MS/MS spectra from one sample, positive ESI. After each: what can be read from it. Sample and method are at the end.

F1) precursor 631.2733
117.0685 11
119.0831 11
131.0860 12 C10H11+
143.0847 11 C11H11+
145.0999 24
169.0985 15
179.0838 11
194.1005 11
249.1645 79 C19H21+
250.1667 28
391.1894 15 C23H28NaO4+
451.2084 41 C25H32NaO6+
452.2168 9
511.2272 32 C27H36NaO8+
512.2335 12
571.2538 100
572.2525 19
631.2725 89 C31H44NaO12+ precursor
Best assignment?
Likely formula C31H44O12 ([M+Na]+, ion C31H44NaO12+). Eluted at 360 s.

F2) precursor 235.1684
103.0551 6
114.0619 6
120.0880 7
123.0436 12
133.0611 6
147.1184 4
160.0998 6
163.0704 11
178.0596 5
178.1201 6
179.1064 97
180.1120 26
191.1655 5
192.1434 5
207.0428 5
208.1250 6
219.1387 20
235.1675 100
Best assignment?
Candidate ion formulas, none certain: C15H23O2+ (33% of fragment height). Mass differences fit C4H8 to 179.1064. Eluted at 363 s.

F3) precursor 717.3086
117.0704 9 C9H9+
143.0846 6 C11H11+
171.1182 11
275.1787 51 C21H23+
276.1830 11
335.2029 11
417.1990 5
477.2222 10 C27H34NaO6+
537.2438 19 C29H38NaO8+
538.2436 5
597.2642 25 C31H42NaO10+
598.2598 9
599.2748 6
657.2848 51 C33H46NaO12+ (loss of C2H4O2)
658.2927 24 C33H47NaO12+•
659.2957 6
715.4386 6
717.3096 100 C35H50NaO14+ precursor
Annotation?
Ion formula probably C35H50NaO14+. This scan alone may not settle the call. Eluted at 368 s.

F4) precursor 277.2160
105.0730 7
107.0832 8
109.1014 6 C8H13+
119.0863 5 C9H11+
131.0845 11 C10H11+
133.0976 6
151.1096 8
159.0826 14
159.1199 11
173.1307 7
177.0899 12 C11H13O2+
178.0967 5
179.1063 55 C11H15O2+ (loss of C7H14)
180.1096 15
219.1364 13
221.1187 13
235.1696 100 C15H23O2+ (loss of C3H6)
236.1698 21
Which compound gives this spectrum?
The ion is C18H29O2+. This scan alone may not settle the call. Eluted at 373 s.
Chance of each structure for C18H28O2 [M+H]+: Bolandiol, CC12CCC3C4CCC(O)C=C4CCC3C1CCC2O (22%) | 19-Nor-5-androstenediol, CC12CCC3C4CCC(O)CC4=CCC3C1CCC2O (16%) | other (62%)

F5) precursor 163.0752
103.0539 5 C8H7+ (loss of C2H4O2)
105.0340 100 C7H5O+ benzoyl
105.0697 11 C8H9+ (loss of C2H2O2)
106.0373 17
106.0746 2
116.0581 3
117.0667 5
121.0646 9 C8H9O+ (loss of C2H2O)
128.0628 9
129.0695 7
131.0508 27
132.0555 8
132.0896 4
145.0643 35 C10H9O+ (loss of H2O)
146.0715 39
147.0773 4
155.0609 5
161.0954 12
What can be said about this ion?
Likely Benzoylacetone, CC(=O)CC(=O)c1ccccc1 (C10H10O2, [M+H]+). Eluted at 374 s.
Chance of each structure for C10H10O2 [M+H]+: Benzoylacetone, CC(=O)CC(=O)c1ccccc1 (76%) | other (24%)

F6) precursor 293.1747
105.0703 31 C8H9+
109.0648 28 C7H9O+
109.1016 24 C8H13+
111.0454 26
151.1115 72 C10H15O+
153.0551 65 C8H9O3+
161.0960 32 C11H13O+
163.0388 27 C9H7O3+
163.1124 29 C11H15O+
179.1410 26
181.0494 88 C9H9O4+
191.1074 50 C12H15O2+
195.1039 64
209.1171 95 C12H17O3+ (loss of C5H8O)
219.1023 29 C13H15O3+ (loss of C4H10O)
237.1137 82
251.1280 26 C14H19O4+ (loss of C3H6)
293.1743 100 C17H25O4+ precursor
Identity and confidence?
Likely formula C17H24O4 ([M+H]+, ion C17H25O4+). Eluted at 375 s.
Chance of each structure for C17H24O4 [M+H]+: CC(C)COC(=O)C1=C(C(=O)OCC(C)C)C2C=CC1C2 (4%) | CCC(C)C(=O)c1c(OC)cc2c(c1O)CCC(C)(C)O2 (4%) | dibutyl bicyclo[2.2.1]hepta-2,5-diene-2,3-dicarboxylate, CCCCOC(=O)C1=C(C(=O)OCCCC)C2C=CC1C2 (3%) | other (89%)

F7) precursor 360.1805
105.0342 100 C7H5O+
106.0380 6
163.0748 92 C10H11O2+
164.0799 14
215.0260 3
What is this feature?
[M+NH4]+ of C20H22O5; best candidate, uncertain: Di(propylene glycol) dibenzoate, CC(COCC(C)OC(=O)c1ccccc1)OC(=O)c1ccccc1. Class: Benzene and substituted derivatives. Eluted at 378 s.
Chance of each structure for C20H22O5 [M+NH4]+: Di(propylene glycol) dibenzoate, CC(COCC(C)OC(=O)c1ccccc1)OC(=O)c1ccccc1 (62%) | 2-(2-benzoyloxypropoxy)propyl benzoate, CC(COC(=O)c1ccccc1)OCC(C)OC(=O)c1ccccc1 (14%) | 2-(1-benzoyloxypropan-2-yloxy)propyl benzoate, CC(COC(=O)c1ccccc1)OC(C)COC(=O)c1ccccc1 (6%) | 3-(3-benzoyloxypropoxy)propyl benzoate, O=C(OCCCOCCCOC(=O)c1ccccc1)c1ccccc1 (4%) | other (14%)

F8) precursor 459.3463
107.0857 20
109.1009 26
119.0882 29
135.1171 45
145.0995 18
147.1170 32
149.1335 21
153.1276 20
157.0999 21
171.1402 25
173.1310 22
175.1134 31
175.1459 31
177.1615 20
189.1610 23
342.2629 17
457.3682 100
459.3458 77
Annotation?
Ion formula probably C29H47O4+. Eluted at 381 s.

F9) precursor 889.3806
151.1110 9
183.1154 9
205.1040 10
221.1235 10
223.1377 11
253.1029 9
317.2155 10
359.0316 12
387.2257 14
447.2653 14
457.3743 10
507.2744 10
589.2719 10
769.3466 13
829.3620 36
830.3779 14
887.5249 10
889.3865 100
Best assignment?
Ion formula probably C43H62NaO18+. This scan alone may not settle the call. Eluted at 381 s.

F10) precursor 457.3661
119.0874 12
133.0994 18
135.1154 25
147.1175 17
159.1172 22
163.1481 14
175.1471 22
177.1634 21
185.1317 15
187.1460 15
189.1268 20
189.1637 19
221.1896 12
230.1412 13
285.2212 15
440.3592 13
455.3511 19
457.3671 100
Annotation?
The ion is C30H49O3+. Eluted at 382 s.

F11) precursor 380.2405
124.0888 2
158.0968 2 C11H12N+
161.1404 2
169.0218 2
184.0879 2
190.1205 2
196.0916 3
201.1312 2
208.1294 2
210.2638 2
224.1337 2
240.1225 5 C12H18NO4+
268.1151 55 C11H19NNaO5+
269.1183 3
285.9539 2
297.0370 2
324.1749 4
380.2404 100 C19H35NNaO5+ precursor
Identity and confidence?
Ion formula probably C19H35NNaO5+. This scan alone may not settle the call. Eluted at 386 s.

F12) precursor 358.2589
100.0404 21
102.0550 56 C4H8NO2+
118.0497 3
126.0549 10 C6H8NO2+
154.0501 35 C7H8NO3+
155.0520 3
156.1004 3
158.1169 95 C8H16NO2+
159.1188 4
172.0600 100 C7H10NO4+
173.0643 8
214.1797 9 C12H24NO2+
215.1807 3
218.1386 21 C10H20NO4+
228.1226 25 C11H18NO4+
229.1269 3
310.3109 4
330.2676 6
Which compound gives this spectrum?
Likely formula C19H35NO5 ([M+H]+, ion C19H36NO5+). Class: Carboxylic acids and derivatives. Eluted at 386 s.

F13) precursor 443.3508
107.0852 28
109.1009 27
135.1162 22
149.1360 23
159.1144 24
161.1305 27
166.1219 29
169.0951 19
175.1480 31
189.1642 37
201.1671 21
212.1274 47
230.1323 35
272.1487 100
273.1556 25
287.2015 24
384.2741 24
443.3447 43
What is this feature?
Ion formula probably C29H47O3+. Much of the strong signal is not assigned to this ion. Eluted at 386 s.

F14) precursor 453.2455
95.0835 6
107.0856 7 C8H11+
109.1021 6
119.0852 8 C9H11+
131.0854 7 C10H11+
139.0752 24 C8H11O2+
147.1167 14 C11H15+
157.0852 100 C8H13O3+
158.0920 11
173.1281 9
175.1475 6 C13H19+
199.0969 65 C10H15O4+
200.1031 6
231.1384 8 C15H19O2+
238.1434 6
393.2276 7 C22H33O6+ (loss of H5NaO2)
437.3495 8
453.2482 23 C22H38NaO8+ precursor
Identity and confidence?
Likely formula C22H38O8 ([M+Na]+, ion C22H38NaO8+). This scan alone may not settle the call. Eluted at 388 s.

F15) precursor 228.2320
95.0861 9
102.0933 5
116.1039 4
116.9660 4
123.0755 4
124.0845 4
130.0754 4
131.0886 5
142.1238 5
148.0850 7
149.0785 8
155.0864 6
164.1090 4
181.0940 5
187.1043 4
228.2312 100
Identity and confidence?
The ion is C14H30NO+. Eluted at 393 s.

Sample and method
Source: Atta texana
MS platform: maXis
Material: fungus garden
Extract: dichloromethane-methanol (2:1)
Setting: fungus garden layer C
Method: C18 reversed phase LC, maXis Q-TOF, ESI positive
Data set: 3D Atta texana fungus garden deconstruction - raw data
Tags: Atta texana, Fungus-growing Atta texana
